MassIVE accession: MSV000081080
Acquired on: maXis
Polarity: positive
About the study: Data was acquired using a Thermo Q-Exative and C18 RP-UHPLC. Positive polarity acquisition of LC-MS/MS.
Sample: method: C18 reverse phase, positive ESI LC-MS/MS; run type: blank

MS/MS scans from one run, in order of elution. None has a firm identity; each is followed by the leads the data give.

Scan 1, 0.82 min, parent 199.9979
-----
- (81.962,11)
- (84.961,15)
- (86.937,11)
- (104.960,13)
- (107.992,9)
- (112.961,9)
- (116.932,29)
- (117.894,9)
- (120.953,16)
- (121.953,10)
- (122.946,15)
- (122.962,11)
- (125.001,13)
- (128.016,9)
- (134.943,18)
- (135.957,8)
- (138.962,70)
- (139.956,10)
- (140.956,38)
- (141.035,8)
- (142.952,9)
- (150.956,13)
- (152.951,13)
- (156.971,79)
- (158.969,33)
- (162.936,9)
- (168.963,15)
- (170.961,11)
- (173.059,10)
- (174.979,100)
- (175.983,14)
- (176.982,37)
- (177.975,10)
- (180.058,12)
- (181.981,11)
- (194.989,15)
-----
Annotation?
Reads as inorganic or metal-containing ion. (p = 0.65)

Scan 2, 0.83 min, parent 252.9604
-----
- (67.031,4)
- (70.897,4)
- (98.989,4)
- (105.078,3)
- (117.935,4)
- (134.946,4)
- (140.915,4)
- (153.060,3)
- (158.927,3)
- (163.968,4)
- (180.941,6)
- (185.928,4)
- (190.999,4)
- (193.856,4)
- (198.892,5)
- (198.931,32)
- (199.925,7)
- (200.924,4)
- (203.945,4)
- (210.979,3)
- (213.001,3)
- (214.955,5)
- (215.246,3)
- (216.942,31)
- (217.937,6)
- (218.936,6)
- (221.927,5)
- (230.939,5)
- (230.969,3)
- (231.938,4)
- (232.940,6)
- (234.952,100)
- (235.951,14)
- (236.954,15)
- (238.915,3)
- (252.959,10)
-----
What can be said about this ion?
Reads as inorganic or metal-containing ion. (p = 0.80)

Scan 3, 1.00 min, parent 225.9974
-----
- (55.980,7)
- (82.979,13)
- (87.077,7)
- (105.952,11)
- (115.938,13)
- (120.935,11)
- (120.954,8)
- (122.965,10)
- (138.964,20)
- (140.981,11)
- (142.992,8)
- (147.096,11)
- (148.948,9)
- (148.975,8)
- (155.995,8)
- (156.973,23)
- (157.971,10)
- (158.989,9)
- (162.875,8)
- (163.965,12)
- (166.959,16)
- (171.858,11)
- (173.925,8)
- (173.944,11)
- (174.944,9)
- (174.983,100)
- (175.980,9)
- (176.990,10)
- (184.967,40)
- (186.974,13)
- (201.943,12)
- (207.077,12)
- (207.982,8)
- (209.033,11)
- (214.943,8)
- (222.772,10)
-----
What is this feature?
Reads as inorganic or metal-containing ion. (p = 0.65)

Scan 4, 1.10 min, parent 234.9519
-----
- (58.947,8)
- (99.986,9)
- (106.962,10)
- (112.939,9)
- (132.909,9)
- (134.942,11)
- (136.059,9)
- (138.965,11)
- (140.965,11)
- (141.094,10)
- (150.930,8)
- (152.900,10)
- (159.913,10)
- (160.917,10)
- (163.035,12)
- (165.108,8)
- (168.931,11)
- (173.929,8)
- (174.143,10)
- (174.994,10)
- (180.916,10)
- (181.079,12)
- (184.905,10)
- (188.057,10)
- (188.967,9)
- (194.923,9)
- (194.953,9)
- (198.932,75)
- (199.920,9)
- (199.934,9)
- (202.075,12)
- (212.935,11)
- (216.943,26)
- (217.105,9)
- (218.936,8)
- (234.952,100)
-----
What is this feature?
Reads as inorganic or metal-containing ion. (p = 0.65)

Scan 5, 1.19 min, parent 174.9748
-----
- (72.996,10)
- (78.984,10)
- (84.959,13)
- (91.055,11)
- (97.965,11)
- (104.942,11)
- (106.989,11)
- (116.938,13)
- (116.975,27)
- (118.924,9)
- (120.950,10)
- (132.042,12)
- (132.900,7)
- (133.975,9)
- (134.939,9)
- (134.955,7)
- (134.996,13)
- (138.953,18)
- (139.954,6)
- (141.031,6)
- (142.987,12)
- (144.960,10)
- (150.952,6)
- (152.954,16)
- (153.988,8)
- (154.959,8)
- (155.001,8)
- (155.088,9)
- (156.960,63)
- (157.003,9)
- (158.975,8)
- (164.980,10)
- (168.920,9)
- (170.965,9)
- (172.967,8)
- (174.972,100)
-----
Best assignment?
Reads as inorganic or metal-containing ion. (p = 0.65)

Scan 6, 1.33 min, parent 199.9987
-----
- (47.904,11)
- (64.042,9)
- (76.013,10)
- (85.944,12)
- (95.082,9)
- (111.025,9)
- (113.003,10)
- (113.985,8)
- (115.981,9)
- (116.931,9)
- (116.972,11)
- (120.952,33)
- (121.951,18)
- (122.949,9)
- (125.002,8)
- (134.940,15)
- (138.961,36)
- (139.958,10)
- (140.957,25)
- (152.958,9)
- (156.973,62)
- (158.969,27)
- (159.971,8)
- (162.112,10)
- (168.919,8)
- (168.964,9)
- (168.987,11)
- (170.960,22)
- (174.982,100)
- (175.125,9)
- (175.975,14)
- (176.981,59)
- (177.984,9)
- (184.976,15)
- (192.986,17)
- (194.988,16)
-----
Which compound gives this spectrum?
Reads as inorganic or metal-containing ion. (p = 0.65)

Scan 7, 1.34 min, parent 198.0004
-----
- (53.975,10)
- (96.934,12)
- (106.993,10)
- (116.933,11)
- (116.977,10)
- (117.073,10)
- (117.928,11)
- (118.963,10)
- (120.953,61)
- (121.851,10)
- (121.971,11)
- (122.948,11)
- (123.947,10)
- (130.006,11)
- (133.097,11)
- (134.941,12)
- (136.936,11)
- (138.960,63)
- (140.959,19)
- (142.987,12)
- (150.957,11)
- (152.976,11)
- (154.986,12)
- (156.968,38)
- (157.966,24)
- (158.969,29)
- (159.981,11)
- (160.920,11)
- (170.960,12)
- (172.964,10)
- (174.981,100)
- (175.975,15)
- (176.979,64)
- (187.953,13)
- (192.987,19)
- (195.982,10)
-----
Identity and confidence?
Reads as inorganic or metal-containing ion. (p = 0.65)

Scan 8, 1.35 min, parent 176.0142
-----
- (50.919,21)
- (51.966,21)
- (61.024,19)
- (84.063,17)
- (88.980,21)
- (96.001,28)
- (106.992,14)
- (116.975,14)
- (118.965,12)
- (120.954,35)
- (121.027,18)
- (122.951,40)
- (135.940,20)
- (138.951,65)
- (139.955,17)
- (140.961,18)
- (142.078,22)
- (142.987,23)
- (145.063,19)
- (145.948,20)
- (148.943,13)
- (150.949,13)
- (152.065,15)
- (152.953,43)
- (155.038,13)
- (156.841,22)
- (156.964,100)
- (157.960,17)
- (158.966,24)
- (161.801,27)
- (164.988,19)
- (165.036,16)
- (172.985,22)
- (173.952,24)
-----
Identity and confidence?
Reads as inorganic or metal-containing ion. (p = 0.65)

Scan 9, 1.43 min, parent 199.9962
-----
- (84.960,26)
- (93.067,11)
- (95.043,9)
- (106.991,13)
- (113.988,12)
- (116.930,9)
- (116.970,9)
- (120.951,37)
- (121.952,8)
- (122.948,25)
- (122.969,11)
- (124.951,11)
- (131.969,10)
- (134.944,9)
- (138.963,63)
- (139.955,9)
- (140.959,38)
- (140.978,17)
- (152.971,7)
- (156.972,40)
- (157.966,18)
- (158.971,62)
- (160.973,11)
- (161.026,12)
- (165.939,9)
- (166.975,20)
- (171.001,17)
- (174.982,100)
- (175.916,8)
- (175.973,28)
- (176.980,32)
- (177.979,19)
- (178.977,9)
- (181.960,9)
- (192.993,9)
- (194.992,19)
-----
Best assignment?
Reads as inorganic or metal-containing ion. (p = 0.65)

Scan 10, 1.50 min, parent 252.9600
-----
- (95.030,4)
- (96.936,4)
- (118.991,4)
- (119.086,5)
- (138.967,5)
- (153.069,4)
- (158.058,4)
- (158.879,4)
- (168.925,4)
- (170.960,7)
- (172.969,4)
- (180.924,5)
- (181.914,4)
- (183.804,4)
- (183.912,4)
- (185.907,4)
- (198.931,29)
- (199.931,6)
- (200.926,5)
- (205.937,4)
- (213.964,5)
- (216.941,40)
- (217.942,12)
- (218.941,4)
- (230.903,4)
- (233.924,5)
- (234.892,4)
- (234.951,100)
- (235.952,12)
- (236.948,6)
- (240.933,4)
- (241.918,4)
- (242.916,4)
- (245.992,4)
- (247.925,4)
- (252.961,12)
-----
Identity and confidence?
Reads as inorganic or metal-containing ion. (p = 0.80)

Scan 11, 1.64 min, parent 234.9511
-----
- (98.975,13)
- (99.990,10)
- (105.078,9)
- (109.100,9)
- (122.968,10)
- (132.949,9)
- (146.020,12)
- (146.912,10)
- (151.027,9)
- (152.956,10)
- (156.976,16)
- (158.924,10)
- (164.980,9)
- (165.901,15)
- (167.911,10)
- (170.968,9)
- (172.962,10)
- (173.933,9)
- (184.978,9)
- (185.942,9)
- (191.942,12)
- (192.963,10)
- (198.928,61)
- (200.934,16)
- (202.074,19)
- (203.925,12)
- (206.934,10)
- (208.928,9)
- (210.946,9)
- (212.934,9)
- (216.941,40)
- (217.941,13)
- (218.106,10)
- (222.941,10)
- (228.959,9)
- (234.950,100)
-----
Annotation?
Reads as inorganic or metal-containing ion. (p = 0.65)

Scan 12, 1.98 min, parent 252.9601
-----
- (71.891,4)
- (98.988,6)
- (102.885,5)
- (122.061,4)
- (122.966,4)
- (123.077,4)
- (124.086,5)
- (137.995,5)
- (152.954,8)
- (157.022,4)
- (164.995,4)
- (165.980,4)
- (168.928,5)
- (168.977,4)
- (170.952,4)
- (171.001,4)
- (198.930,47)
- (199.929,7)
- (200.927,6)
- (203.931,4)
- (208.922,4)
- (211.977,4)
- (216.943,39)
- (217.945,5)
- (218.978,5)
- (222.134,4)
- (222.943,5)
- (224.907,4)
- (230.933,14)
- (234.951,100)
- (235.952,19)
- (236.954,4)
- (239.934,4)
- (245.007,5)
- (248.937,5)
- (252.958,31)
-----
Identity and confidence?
Reads as inorganic or metal-containing ion. (p = 0.80)

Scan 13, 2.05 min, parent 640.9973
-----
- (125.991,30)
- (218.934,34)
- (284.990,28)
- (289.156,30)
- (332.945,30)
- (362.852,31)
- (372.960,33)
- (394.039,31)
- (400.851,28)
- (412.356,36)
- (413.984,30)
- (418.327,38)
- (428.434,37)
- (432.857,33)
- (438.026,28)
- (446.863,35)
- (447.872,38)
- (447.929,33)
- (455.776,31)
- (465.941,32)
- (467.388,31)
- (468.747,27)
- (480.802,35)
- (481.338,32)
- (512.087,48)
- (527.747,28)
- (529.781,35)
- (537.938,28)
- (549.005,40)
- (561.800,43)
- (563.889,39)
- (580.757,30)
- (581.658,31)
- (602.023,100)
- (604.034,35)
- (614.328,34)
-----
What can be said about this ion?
Reads as inorganic or metal-containing ion. (p = 0.65)

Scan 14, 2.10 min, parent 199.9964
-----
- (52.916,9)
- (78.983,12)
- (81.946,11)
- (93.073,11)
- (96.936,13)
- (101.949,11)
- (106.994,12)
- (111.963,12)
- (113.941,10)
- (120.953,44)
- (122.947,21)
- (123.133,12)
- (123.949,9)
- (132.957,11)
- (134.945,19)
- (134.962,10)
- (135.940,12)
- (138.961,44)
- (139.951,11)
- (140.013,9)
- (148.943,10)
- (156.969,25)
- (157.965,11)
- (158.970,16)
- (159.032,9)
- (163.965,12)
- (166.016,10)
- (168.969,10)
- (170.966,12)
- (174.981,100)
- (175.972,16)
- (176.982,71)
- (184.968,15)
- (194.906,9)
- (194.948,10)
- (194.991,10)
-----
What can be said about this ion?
Reads as inorganic or metal-containing ion. (p = 0.65)

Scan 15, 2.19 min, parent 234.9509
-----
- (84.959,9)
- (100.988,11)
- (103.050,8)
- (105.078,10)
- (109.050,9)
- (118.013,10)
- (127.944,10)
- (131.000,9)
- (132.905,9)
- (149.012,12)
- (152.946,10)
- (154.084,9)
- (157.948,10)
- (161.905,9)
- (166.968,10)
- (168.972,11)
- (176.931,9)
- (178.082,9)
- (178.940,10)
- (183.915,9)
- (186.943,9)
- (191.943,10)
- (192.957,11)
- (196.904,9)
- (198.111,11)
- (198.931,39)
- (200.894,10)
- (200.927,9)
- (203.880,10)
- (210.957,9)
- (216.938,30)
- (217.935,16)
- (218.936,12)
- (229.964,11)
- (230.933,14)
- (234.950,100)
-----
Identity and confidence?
Reads as inorganic or metal-containing ion. (p = 0.65)

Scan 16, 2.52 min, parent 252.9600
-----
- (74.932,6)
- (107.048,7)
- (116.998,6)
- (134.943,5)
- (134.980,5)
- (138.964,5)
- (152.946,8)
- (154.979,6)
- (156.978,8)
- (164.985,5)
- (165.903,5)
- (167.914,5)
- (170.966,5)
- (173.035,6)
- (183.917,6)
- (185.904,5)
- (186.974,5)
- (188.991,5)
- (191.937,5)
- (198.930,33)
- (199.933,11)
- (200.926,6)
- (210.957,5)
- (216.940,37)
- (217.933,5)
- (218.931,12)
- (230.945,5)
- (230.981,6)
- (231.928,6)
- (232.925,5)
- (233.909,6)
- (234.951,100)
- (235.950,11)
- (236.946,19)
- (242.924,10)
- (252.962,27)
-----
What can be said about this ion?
Reads as inorganic or metal-containing ion. (p = 0.65)
